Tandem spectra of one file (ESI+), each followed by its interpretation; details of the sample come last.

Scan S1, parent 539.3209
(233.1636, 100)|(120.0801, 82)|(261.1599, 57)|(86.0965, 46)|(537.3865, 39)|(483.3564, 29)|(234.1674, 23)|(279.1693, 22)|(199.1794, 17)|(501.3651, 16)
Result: C30H43N4O5+; most likely C30H42N4O5 as [M+H]+. No structure assigned. Confidence 0.84. RT = 274 s.
Peaks:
279.1693: C15H23N2O3+
261.1599: C15H21N2O2+
233.1636: C14H21N2O+
199.1794: C11H23N2O+
86.0965: C5H12N+

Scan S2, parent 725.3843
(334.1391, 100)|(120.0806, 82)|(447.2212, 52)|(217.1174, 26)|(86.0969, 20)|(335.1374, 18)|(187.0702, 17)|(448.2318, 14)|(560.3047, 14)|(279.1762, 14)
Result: Tentative composition C37H53N6O9+. Confidence 0.66. RT = 283 s.
Possible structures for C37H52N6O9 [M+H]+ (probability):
CC(C)CC(N)C(=O)NC(Cc1ccccc1)C(=O)NCC(=O)NC(CCC(=O)O)C(=O)NC(Cc1ccccc1)C(=O)NC(CC(C)C)C(=O)O (in silico) 0.12
something else 0.88
Peaks:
335.1374: C20H19N2O3+
334.1391: C16H20N3O5+
279.1762: C9H23N6O4+
217.1174: C9H17N2O4+
187.0702: C7H11N2O4+
86.0969: C5H12N+

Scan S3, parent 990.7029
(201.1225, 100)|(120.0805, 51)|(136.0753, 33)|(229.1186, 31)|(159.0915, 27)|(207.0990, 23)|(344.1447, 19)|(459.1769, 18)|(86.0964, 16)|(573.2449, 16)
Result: By mass alone: 86.0964 C5H12N+. RT = 292 s

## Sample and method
Organism: Mus musculus
Acquired on: maXis
Preparation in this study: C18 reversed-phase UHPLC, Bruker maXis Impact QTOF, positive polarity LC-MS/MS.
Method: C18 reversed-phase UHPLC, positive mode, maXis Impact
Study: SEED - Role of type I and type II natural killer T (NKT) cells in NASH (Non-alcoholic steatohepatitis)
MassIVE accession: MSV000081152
